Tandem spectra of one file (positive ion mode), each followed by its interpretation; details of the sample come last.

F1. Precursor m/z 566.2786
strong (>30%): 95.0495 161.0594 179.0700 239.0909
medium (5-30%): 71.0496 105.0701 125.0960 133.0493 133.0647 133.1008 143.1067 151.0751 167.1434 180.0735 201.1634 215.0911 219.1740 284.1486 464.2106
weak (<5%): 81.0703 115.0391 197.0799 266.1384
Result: Ion formula probably C25H44NO13+. Estimated probability 0.84. tR 287 s.
Possible structures for C25H40O13 [M+NH4]+ (probability): CCCC(=O)OCC1OC(OCC2=COC(OC(=O)CC(C)C)C3C2CC(O)C3(O)CO)C(O)C(O)C1O (in silico) (0.11) | not listed (0.89)
Peak assignments: 284.1486: C14H22NO5+ | 266.1384: C14H20NO4+ | 239.0909: C12H15O5+ | 219.1740: C15H23O+ | 215.0911: C10H15O5+ | 201.1634: C15H21+ | 167.1434: C11H19O+ | 151.0751: C9H11O2+ | 143.1067: C8H15O2+ | 133.1008: C10H13+ | 133.0647: C9H9O+ | 133.0493: C5H9O4+ | 125.0960: C8H13O+ | 115.0391: C5H7O3+ | 105.0701: C8H9+ | 95.0495: C6H7O+ | 81.0703: C6H9+ | 71.0496: C4H7O+

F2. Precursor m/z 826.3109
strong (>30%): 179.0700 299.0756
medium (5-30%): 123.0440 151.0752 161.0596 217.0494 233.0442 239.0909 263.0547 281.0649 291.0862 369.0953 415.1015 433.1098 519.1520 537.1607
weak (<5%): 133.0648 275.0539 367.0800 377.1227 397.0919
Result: Ion formula probably C38H52NO19+. Estimated probability 0.64. tR 311 s.
Peak assignments: 537.1607: C25H29O13+ | 519.1520: C25H27O12+ | 415.1015: C21H19O9+ | 397.0919: C21H17O8+ | 377.1227: C19H21O8+ | 299.0756: C13H15O8+ | 291.0862: C15H15O6+ | 281.0649: C13H13O7+ | 263.0547: C13H11O6+ | 239.0909: C12H15O5+ | 233.0442: C12H9O5+ | 217.0494: C12H9O4+ | 151.0752: C9H11O2+ | 133.0648: C9H9O+ | 123.0440: C7H7O2+

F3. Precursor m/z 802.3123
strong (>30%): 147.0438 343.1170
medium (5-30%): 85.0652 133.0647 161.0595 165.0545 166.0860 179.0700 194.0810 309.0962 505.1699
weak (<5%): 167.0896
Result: C36H52NO19+; most likely C36H48O19 as [M+NH4]+. No structure assigned. Estimated probability 0.87. tR 306 s.
Peak assignments: 505.1699: C25H29O11+ | 343.1170: C19H19O6+ | 309.0962: C15H17O7+ | 194.0810: C10H12NO3+ | 166.0860: C9H12NO2+ | 165.0545: C9H9O3+ | 147.0438: C9H7O2+ | 133.0647: C9H9O+ | 85.0652: C5H9O+

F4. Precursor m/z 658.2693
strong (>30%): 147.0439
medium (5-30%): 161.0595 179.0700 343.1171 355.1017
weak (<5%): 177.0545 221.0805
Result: C30H44NO15+; most likely C30H40O15 as [M+NH4]+. No structure assigned. Class: Prenol lipids. Estimated probability 0.85. tR 307 s.
Peak assignments: 355.1017: C16H19O9+ | 343.1171: C19H19O6+ | 221.0805: C12H13O4+ | 177.0545: C10H9O3+ | 147.0439: C9H7O2+

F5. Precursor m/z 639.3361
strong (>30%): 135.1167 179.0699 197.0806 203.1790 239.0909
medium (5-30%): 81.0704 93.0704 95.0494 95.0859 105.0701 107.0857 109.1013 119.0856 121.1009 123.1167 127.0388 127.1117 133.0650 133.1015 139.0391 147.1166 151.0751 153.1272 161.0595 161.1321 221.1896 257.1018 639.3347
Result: Ion formula probably C33H51O12+. Estimated probability 0.84. tR 292 s.
Peak assignments: 639.3347: precursor | 257.1018: C12H17O6+ | 239.0909: C12H15O5+ | 221.1896: C15H25O+ | 203.1790: C15H23+ | 197.0806: C10H13O4+ | 161.1321: C12H17+ | 153.1272: C10H17O+ | 151.0751: C9H11O2+ | 147.1166: C11H15+ | 139.0391: C7H7O3+ | 135.1167: C10H15+ | 133.1015: C10H13+ | 133.0650: C9H9O+ | 127.1117: C8H15O+ | 127.0388: C6H7O3+ | 123.1167: C9H15+ | 121.1009: C9H13+ | 119.0856: C9H11+ | 109.1013: C8H13+ | 107.0857: C8H11+ | 105.0701: C8H9+ | 95.0859: C7H11+ | 95.0494: C6H7O+ | 93.0704: C7H9+ | 81.0704: C6H9+

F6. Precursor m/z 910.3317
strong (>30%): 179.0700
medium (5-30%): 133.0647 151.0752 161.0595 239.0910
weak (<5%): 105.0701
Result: Ion formula probably C42H56NO21+. Estimated probability 0.61. tR 304 s.
Peak assignments: 239.0910: C12H15O5+ | 151.0752: C9H11O2+ | 133.0647: C9H9O+ | 105.0701: C8H9+

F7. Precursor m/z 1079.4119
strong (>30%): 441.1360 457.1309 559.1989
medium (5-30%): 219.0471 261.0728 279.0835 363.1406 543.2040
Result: Ion formula probably C52H74Cl2NaO18+. Estimated probability 0.65. tR 286 s.
Peak assignments: 363.1406: C17H24NaO7+ | 279.0835: C12H16NaO6+ | 219.0471: C6H12NaO7+

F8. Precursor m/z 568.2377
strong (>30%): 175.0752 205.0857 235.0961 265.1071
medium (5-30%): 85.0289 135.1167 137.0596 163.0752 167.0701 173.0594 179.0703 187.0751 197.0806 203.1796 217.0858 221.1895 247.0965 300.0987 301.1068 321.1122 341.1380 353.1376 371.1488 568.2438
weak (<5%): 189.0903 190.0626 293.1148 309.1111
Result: Tentatively Isoeucommin A, COc1cc(C2OCC3C(c4cc(OC)c(O)c(OC)c4)OCC23)ccc1OC1OC(CO)C(O)C(O)C1O or a related isomer (C27H34O12, [M+NH4]+). Class: Lignan glycosides. Estimated probability 0.52. tR 278 s.
Possible structures for C27H34O12 [M+NH4]+ (probability): Isoeucommin A, COc1cc(C2OCC3C(c4cc(OC)c(O)c(OC)c4)OCC23)ccc1OC1OC(CO)C(O)C(O)C1O (0.26) | Eucommin A, COc1cc(C2OCC3C(c4cc(OC)c(OC5OC(CO)C(O)C(O)C5O)c(OC)c4)OCC23)ccc1O (0.11) | not listed (0.63)
Peak assignments: 568.2438: precursor | 371.1488: C21H23O6+ | 341.1380: C20H21O5+ | 301.1068: C17H17O5+ | 265.1071: C14H17O5+ | 247.0965: C14H15O4+ | 235.0961: C13H15O4+ | 221.1895: C15H25O+ | 217.0858: C13H13O3+ | 205.0857: C12H13O3+ | 203.1796: C15H23+ | 197.0806: C10H13O4+ | 189.0903: C12H13O2+ | 187.0751: C12H11O2+ | 175.0752: C11H11O2+ | 173.0594: C11H9O2+ | 167.0701: C9H11O3+ | 163.0752: C10H11O2+ | 137.0596: C8H9O2+ | 135.1167: C10H15+ | 85.0289: C4H5O2+

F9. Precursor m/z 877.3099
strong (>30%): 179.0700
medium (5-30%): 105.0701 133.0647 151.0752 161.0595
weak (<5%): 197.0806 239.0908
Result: Ion formula probably C42H53O20+. This ion alone may not settle the call. Estimated probability 0.60. tR 289 s.
Peak assignments: 239.0908: C12H15O5+ | 197.0806: C10H13O4+ | 151.0752: C9H11O2+ | 133.0647: C9H9O+ | 105.0701: C8H9+

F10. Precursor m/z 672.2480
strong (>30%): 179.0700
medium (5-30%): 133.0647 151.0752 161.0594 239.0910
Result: C30H42NO16+; most likely C30H38O16 as [M+NH4]+. No structure assigned. Class: Prenol lipids. Estimated probability 0.90. tR 303 s.
Peak assignments: 239.0910: C12H15O5+ | 151.0752: C9H11O2+ | 133.0647: C9H9O+

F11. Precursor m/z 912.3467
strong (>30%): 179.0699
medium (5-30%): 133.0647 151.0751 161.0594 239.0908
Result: C42H58NO21+; most likely C42H54O21 as [M+NH4]+. No structure assigned. Estimated probability 0.86. tR 289 s.
Peak assignments: 239.0908: C12H15O5+ | 151.0751: C9H11O2+ | 133.0647: C9H9O+

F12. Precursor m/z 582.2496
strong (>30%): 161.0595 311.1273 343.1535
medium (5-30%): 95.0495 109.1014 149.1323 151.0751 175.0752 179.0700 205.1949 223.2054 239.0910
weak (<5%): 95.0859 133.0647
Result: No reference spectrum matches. No confident formula. Small ions: 149.1323 C11H17+, 109.1014 C8H13+, 95.0495 C6H7O+. tR 307 s.

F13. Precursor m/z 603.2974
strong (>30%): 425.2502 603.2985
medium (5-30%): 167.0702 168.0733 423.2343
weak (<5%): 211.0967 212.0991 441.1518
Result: C27H48NaO13+; most likely C27H48O13 as [M+Na]+. No structure assigned. This scan alone may not settle the call. Estimated probability 0.91. tR 279 s.
Possible structures for C27H48O13 [M+Na]+ (probability): C=CC(C)(CCC=C(C)CCC(OC1OC(CO)C(O)C(O)C1O)C(C)(C)O)OC1OC(CO)C(O)C(O)C1O (in silico) (0.11) | C=CC(C)(CCC=C(C)CCC(O)C(C)(C)OC1OC(CO)C(O)C(O)C1O)OC1OC(CO)C(O)C(O)C1O (in silico) (0.04) | not listed (0.85)
Peak assignments: 603.2985: precursor | 425.2502: C21H38NaO7+ | 423.2343: C21H36NaO7+ | 211.0967: C11H15O4+ | 167.0702: C9H11O3+

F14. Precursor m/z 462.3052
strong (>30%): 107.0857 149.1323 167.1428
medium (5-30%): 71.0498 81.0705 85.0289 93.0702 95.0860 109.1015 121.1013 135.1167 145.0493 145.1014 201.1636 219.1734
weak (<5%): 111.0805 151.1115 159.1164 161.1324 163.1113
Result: C23H44NO8+; most likely C23H40O8 as [M+NH4]+. No structure assigned. Estimated probability 0.83. tR 278 s.
Peak assignments: 201.1636: C15H21+ | 167.1428: C11H19O+ | 163.1113: C11H15O+ | 161.1324: C12H17+ | 159.1164: C12H15+ | 151.1115: C10H15O+ | 149.1323: C11H17+ | 145.1014: C11H13+ | 145.0493: C6H9O4+ | 135.1167: C10H15+ | 121.1013: C9H13+ | 111.0805: C7H11O+ | 109.1015: C8H13+ | 107.0857: C8H11+ | 95.0860: C7H11+ | 93.0702: C7H9+ | 85.0289: C4H5O2+ | 81.0705: C6H9+ | 71.0498: C4H7O+

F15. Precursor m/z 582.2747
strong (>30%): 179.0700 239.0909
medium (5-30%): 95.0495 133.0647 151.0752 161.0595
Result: C25H44NO14+; most likely C25H40O14 as [M+NH4]+. No structure assigned. Class: Prenol lipids. Estimated probability 0.75. tR 311 s.
Peak assignments: 239.0909: C12H15O5+ | 151.0752: C9H11O2+ | 133.0647: C9H9O+ | 95.0495: C6H7O+

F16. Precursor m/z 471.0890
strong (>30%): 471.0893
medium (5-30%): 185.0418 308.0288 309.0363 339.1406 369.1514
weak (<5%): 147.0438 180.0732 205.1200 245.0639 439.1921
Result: The ion is C21H20NaO11+. Class: Flavonoids. Estimated probability 0.99. tR 284 s.
Peak assignments: 471.0893: precursor | 309.0363: C15H10NaO6+ | 308.0288: C15H9NaO6+• | 185.0418: C6H10NaO5+ | 147.0438: C9H7O2+

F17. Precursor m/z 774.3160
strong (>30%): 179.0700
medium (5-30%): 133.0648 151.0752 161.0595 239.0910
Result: C35H52NO18+; most likely C35H48O18 as [M+NH4]+. No structure assigned. Class: Prenol lipids. Estimated probability 0.77. tR 303 s.
Peak assignments: 239.0910: C12H15O5+ | 151.0752: C9H11O2+ | 133.0648: C9H9O+

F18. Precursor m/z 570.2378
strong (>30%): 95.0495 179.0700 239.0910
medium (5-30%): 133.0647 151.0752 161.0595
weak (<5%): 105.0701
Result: C23H40NO15+; most likely C23H36O15 as [M+NH4]+. No structure assigned. Estimated probability 0.75. tR 280 s.
Peak assignments: 239.0910: C12H15O5+ | 151.0752: C9H11O2+ | 133.0647: C9H9O+ | 105.0701: C8H9+ | 95.0495: C6H7O+

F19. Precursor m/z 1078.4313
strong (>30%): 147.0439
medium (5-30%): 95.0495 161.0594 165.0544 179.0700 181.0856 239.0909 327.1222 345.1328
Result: Ion formula probably C48H72NO26+. This ion alone may not settle the call. Estimated probability 0.71. tR 299 s.
Peak assignments: 345.1328: C19H21O6+ | 327.1222: C19H19O5+ | 239.0909: C12H15O5+ | 181.0856: C10H13O3+ | 165.0544: C9H9O3+ | 147.0439: C9H7O2+ | 95.0495: C6H7O+

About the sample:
Species: Viburnum dentatum
Acquired on: Orbitrap Fusion
Setting: botanical garden, adult live plants
Material: leaf
Title: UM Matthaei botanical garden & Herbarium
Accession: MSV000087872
